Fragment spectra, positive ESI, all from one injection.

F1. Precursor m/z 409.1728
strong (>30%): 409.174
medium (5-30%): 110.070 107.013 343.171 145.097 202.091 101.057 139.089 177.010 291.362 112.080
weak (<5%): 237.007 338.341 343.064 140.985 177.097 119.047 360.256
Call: Tentative composition C21H26N2NaO5+. This ion alone may not settle the call. tR 7.8 min.

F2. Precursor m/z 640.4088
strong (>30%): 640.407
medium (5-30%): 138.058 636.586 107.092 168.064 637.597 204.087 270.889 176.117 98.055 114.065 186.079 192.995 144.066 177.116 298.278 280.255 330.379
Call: By mass alone: 144.066 C6H10NO3+, 114.065 C4H8N3O+. No confident formula. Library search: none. tR 9.5 min.

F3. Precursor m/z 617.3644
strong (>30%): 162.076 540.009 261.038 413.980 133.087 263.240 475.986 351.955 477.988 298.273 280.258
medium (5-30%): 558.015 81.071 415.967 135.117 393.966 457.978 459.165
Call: By mass alone: 135.117 C10H15+, 133.087 C6H13O3+, 81.071 C6H9+. Possible markers: 133.087 (polyethylene glycol unit). No confident formula. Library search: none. tR 10.1 min.

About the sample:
Organism or sample type: Solanum tuberosum
MS platform: maXis Impact
This injection: flesh color: Red; treatment: Microwaved; material: potato tuber; strain: Mountain Rose; method: C18 reversed-phase, positive polarity, maXis Impact
Title: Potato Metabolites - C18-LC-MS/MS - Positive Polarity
